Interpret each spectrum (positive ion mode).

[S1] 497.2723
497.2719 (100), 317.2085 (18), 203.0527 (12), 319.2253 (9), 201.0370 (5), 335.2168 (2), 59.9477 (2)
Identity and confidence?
Likely formula C24H42O9 ([M+Na]+, ion C24H42NaO9+). tR 9.3 min.
Assigned peaks: m/z 497.2719 C24H42NaO9+ precursor; m/z 319.2253 C18H32NaO3+; m/z 203.0527 C6H12NaO6+; m/z 201.0370 C6H10NaO6+

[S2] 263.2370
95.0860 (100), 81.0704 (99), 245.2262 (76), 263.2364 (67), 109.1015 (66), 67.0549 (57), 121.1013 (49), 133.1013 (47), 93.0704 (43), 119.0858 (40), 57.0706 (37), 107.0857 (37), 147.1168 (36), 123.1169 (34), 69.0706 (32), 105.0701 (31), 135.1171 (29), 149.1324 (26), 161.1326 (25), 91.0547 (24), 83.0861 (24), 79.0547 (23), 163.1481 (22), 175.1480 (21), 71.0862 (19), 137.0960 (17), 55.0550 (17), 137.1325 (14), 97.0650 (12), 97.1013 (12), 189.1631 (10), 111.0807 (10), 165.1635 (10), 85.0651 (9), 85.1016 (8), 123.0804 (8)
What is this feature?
Ion formula C18H31O+; adduct and structure open. tR 9.3 min.
Assigned peaks: m/z 263.2364 C18H31O+ precursor; m/z 245.2262 C18H29+; m/z 175.1480 C13H19+; m/z 165.1635 C12H21+; m/z 163.1481 C12H19+; m/z 161.1326 C12H17+; m/z 149.1324 C11H17+; m/z 147.1168 C11H15+; m/z 137.1325 C10H17+; m/z 137.0960 C9H13O+; m/z 135.1171 C10H15+; m/z 133.1013 C10H13+; m/z 123.1169 C9H15+; m/z 123.0804 C8H11O+; m/z 121.1013 C9H13+; m/z 119.0858 C9H11+; m/z 111.0807 C7H11O+; m/z 109.1015 C8H13+; m/z 107.0857 C8H11+; m/z 105.0701 C8H9+; m/z 97.1013 C7H13+; m/z 97.0650 C6H9O+; m/z 95.0860 C7H11+; m/z 93.0704 C7H9+; m/z 91.0547 C7H7+; m/z 85.1016 C6H13+; m/z 85.0651 C5H9O+; m/z 83.0861 C6H11+; m/z 81.0704 C6H9+; m/z 79.0547 C6H7+; m/z 71.0862 C5H11+; m/z 69.0706 C5H9+; m/z 67.0549 C5H7+; m/z 57.0706 C4H9+; m/z 55.0550 C4H7+

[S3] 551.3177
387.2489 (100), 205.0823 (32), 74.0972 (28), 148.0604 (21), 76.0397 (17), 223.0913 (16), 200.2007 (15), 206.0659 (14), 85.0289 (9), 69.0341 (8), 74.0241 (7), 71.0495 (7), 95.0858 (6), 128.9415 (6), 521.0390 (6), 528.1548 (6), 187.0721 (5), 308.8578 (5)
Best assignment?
By mass alone: 95.0858 C7H11+, 85.0289 C4H5O2+, 76.0397 C2H6NO2+, 74.0241 C2H4NO2+, 71.0495 C4H7O+, 69.0341 C4H5O+. tR 9.4 min.

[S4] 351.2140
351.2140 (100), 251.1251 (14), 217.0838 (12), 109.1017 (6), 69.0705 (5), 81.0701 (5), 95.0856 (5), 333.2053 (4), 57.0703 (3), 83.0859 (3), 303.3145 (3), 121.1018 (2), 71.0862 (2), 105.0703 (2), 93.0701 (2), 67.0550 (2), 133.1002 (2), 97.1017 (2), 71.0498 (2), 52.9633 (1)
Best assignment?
Tentative composition C18H32NaO5+. Another ion of the same compound would help confirm this. tR 9.4 min.
Assigned peaks: m/z 351.2140 C18H32NaO5+ precursor; m/z 333.2053 C18H30NaO4+; m/z 121.1018 C9H13+; m/z 109.1017 C8H13+; m/z 105.0703 C8H9+; m/z 97.1017 C7H13+; m/z 95.0856 C7H11+; m/z 93.0701 C7H9+; m/z 83.0859 C6H11+; m/z 81.0701 C6H9+; m/z 71.0862 C5H11+; m/z 71.0498 C4H7O+; m/z 69.0705 C5H9+; m/z 67.0550 C5H7+; m/z 57.0703 C4H9+

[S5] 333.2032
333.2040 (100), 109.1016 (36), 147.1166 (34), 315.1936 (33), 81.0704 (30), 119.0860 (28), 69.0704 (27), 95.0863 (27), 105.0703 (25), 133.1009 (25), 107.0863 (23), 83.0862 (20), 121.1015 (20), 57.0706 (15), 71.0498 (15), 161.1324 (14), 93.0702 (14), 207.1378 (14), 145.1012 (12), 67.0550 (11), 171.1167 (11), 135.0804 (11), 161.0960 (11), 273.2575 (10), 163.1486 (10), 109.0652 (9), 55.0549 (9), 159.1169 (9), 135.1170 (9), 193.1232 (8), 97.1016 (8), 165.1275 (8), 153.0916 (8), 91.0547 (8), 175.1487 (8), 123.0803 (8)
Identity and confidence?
Tentative composition C18H30NaO4+. Another ion of the same compound would help confirm this. tR 9.5 min.
Assigned peaks: m/z 333.2040 C18H30NaO4+ precursor; m/z 315.1936 C18H28NaO3+; m/z 207.1378 C13H19O2+; m/z 193.1232 C12H17O2+; m/z 175.1487 C13H19+; m/z 171.1167 C13H15+; m/z 165.1275 C11H17O+; m/z 163.1486 C12H19+; m/z 161.1324 C12H17+; m/z 161.0960 C11H13O+; m/z 159.1169 C12H15+; m/z 153.0916 C9H13O2+; m/z 147.1166 C11H15+; m/z 145.1012 C11H13+; m/z 135.1170 C10H15+; m/z 135.0804 C9H11O+; m/z 133.1009 C10H13+; m/z 123.0803 C8H11O+; m/z 121.1015 C9H13+; m/z 119.0860 C9H11+; m/z 109.1016 C8H13+; m/z 109.0652 C7H9O+; m/z 107.0863 C8H11+; m/z 105.0703 C8H9+; m/z 97.1016 C7H13+; m/z 95.0863 C7H11+; m/z 93.0702 C7H9+; m/z 91.0547 C7H7+; m/z 83.0862 C6H11+; m/z 81.0704 C6H9+; m/z 71.0498 C4H7O+; m/z 69.0704 C5H9+; m/z 67.0550 C5H7+; m/z 57.0706 C4H9+; m/z 55.0549 C4H7+

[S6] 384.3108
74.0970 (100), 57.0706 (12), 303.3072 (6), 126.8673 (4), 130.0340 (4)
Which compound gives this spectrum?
Tentative composition C22H42NO4+. tR 9.5 min.
Assigned peaks: m/z 74.0970 C4H12N+; m/z 57.0706 C4H9+

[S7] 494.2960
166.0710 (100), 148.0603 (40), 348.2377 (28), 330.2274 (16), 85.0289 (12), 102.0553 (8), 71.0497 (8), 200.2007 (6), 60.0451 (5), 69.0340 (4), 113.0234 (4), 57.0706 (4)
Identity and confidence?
By mass alone: 102.0553 C4H8NO2+, 85.0289 C4H5O2+, 71.0497 C4H7O+. tR 9.7 min.

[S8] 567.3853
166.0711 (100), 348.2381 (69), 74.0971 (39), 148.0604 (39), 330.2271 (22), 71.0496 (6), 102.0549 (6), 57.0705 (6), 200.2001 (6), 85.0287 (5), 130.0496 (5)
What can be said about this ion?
Ranked ion formulas (unconfirmed): C27H55N2O10+ (score 0.31, explains 74%). By mass alone: 102.0549 C4H8NO2+, 74.0971 C4H12N+, 71.0496 C4H7O+, 57.0705 C4H9+. tR 9.7 min.

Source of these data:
Species: Chlorogloeopsis fritschii PCC 6912
Acquired on: Q Exactive HF
Run details: setting: shaking flask culture; material: culture supernatant; extract: solid phase extraction
Dataset: Non-targeted metabolomics with extracts of 20 cyanobacterial strains - contribution to microbeMASST
